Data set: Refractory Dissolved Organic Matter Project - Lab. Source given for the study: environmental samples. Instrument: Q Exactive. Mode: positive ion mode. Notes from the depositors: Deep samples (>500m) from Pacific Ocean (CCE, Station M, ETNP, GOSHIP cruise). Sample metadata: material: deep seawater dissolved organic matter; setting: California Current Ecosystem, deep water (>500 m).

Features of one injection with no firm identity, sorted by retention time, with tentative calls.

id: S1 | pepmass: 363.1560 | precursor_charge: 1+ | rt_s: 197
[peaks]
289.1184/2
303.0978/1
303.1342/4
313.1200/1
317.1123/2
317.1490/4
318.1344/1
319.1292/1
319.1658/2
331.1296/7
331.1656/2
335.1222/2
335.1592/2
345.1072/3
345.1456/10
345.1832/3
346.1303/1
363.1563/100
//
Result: Precursor loses H2O to 345.1456, CH4O to 331.1296, CH2O2 to 317.1490, C2H4O2 to 303.1342. Tentative formulas, best first: C16H28O7P+, score 0.66; C21H24NaO4+, score 0.20. Top candidate: [M+H]+ of C16H27O7P. Assuming C16H28O7P+: peaks explained: 345.1456 C16H26O6P+, 331.1296 C15H24O6P+, 319.1658 C15H28O5P+, 319.1292 C14H24O6P+, 303.1342 C14H24O5P+, 303.0978 C13H20O6P+, 289.1184 C13H22O5P+.

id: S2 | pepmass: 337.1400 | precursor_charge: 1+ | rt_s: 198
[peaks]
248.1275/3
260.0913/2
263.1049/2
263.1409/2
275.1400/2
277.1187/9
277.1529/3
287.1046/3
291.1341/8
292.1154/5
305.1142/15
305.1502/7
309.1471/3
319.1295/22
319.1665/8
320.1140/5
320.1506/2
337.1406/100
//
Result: Precursor loses H2O to 319.1295, CH4O to 305.1142, CH2O2 to 291.1341, C2H4O2 to 277.1187. Tentative formulas, best first: C14H26O7P+, score 0.55. Top candidate: [M+H]+ of C14H25O7P. Assuming C14H26O7P+: fragment formulas: 319.1295 C14H24O6P+, 305.1142 C13H22O6P+, 291.1341 C13H24O5P+, 277.1187 C12H22O5P+, 275.1400 C13H24O4P+.

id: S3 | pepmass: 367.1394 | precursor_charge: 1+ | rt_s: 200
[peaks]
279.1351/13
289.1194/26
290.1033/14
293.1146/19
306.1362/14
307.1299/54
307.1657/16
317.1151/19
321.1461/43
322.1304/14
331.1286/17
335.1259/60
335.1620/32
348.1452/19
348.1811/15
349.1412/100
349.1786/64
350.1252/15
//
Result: Likely metal adduct ion.

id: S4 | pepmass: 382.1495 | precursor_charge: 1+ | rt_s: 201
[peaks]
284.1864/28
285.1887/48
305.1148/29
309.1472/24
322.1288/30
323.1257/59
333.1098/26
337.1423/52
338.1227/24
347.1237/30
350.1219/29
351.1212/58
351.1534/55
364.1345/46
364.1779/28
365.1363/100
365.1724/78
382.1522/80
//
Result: Likely metal adduct ion. This scan alone may not settle the call.

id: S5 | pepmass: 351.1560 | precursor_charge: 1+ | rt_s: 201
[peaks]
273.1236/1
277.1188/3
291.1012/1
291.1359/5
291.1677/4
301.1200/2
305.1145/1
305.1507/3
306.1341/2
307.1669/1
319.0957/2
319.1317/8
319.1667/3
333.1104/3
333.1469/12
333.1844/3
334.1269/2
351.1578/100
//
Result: Likely metal adduct ion.

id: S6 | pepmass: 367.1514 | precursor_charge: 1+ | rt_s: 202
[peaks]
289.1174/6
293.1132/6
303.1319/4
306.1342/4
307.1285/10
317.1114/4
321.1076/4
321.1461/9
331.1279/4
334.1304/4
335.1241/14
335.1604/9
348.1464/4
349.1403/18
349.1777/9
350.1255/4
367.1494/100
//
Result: Precursor loses H2O to 349.1403, CH4O to 335.1241, CH2O2 to 321.1461, C2H4O2 to 307.1285. Tentative formulas, best first: C15H28O8P+, score 0.79. Top candidate: [M+H]+ of C15H27O8P. Assuming C15H28O8P+: fragments: 349.1403 C15H26O7P+, 335.1241 C14H24O7P+, 321.1076 C13H22O7P+, 307.1285 C13H24O6P+, 293.1132 C12H22O6P+.

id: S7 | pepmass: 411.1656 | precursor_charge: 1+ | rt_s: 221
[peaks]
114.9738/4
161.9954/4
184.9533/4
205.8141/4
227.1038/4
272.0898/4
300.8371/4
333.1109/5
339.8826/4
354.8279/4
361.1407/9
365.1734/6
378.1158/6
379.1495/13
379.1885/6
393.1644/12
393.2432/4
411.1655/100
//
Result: Ion formula probably C21H23N4O5+.

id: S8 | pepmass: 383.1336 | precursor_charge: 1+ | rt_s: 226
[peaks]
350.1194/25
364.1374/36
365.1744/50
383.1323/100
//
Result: Ion formula probably C18H23O9+. Another ion of the same compound would help confirm this.

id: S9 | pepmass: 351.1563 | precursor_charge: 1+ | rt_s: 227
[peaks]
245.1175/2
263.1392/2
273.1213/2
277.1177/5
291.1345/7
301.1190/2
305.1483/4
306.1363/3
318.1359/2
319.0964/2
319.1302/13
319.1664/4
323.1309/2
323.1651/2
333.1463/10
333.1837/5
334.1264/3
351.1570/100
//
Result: Likely metal adduct ion.

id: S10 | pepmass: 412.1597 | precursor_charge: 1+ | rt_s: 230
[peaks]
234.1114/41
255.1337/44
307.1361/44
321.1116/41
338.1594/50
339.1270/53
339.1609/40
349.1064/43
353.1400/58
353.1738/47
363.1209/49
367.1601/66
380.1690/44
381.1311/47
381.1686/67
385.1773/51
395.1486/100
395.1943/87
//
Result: Precursor loses C2H2O3 to 338.1594.

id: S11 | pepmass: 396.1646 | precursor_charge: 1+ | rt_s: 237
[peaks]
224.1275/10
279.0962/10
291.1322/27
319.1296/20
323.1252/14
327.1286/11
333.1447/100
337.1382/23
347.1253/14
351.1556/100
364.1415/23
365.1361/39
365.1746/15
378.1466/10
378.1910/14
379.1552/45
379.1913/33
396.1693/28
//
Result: Ion formula probably C19H26NO8+. Another ion of the same compound would help confirm this.

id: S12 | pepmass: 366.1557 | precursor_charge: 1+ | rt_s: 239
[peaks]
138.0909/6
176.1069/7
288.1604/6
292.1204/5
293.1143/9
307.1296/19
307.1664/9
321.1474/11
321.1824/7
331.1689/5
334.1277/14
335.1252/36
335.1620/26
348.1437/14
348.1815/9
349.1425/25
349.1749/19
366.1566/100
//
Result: Likely calcium adduct ion: CaC15H29NO5Na+.

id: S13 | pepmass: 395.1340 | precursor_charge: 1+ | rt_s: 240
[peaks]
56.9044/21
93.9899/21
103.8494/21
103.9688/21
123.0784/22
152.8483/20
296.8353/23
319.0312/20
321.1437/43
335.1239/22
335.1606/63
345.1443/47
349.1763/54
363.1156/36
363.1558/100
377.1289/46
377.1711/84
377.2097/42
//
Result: Ion formula probably C19H23O9+. This scan alone may not settle the call.

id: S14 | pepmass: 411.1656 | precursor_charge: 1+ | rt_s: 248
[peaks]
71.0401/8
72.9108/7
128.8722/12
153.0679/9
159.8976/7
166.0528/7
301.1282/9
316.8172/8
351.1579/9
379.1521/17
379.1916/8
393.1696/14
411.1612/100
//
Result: Ion formula probably C20H27O9+. Another ion of the same compound would help confirm this.

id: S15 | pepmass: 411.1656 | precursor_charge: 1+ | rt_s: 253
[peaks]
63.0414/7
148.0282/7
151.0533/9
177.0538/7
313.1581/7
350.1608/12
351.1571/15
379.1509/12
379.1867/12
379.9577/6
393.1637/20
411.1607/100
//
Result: Ion formula probably C20H27O9+. Another ion of the same compound would help confirm this.

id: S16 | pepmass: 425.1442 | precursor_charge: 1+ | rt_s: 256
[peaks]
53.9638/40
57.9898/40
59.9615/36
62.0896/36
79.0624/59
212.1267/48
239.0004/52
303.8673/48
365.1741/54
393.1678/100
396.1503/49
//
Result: Ion formula probably C20H25O10+. This scan alone may not settle the call.

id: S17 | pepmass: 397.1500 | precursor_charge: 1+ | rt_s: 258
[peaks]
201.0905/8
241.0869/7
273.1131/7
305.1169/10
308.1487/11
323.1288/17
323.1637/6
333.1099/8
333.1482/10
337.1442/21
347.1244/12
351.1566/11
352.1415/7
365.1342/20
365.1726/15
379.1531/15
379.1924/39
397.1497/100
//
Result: Ion formula probably C19H25O9+. This scan alone may not settle the call.

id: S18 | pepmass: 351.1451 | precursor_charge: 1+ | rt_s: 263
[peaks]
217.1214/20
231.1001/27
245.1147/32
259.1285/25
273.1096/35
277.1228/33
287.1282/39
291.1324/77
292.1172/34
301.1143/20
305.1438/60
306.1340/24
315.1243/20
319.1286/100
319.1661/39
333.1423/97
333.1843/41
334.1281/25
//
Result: Precursor loses 2 H2O to 315.1243, CH2O2 + H2O to 287.1282.

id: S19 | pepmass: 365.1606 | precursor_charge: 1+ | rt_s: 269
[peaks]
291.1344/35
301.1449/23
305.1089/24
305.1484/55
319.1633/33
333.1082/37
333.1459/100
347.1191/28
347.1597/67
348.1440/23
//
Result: Likely metal adduct ion.

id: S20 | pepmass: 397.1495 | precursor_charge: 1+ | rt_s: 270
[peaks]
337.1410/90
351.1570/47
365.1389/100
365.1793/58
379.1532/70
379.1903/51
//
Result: Ion formula probably C19H25O9+. This scan alone may not settle the call.

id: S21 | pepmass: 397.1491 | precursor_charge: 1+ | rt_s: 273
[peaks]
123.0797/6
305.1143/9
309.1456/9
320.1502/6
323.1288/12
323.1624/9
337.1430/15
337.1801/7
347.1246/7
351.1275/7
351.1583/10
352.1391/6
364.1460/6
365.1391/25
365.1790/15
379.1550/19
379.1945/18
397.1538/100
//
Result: By mass alone: 123.0797 C8H11O+.

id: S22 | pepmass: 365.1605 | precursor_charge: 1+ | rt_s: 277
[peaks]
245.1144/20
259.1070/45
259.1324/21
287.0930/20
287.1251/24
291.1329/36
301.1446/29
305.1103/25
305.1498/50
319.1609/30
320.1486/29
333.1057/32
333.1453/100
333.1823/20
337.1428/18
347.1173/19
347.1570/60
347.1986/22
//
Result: Likely metal adduct ion.

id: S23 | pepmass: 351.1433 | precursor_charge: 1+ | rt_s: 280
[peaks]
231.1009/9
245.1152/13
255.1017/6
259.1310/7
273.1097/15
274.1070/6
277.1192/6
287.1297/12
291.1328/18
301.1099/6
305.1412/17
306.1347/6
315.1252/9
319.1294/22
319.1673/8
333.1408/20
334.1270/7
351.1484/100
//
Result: Not annotated.

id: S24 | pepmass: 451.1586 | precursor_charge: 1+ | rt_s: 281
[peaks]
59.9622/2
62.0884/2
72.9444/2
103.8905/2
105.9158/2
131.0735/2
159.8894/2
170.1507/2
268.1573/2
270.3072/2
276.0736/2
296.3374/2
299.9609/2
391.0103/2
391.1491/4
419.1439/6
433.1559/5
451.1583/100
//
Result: Composition C22H27O10+; not identified further. This scan alone may not settle the call.

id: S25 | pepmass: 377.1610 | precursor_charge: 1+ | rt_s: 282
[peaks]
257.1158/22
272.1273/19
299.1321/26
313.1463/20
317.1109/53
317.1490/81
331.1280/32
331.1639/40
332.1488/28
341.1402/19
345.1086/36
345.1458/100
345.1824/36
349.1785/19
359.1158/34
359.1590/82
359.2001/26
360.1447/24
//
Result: Precursor loses 2 H2O to 341.1402.
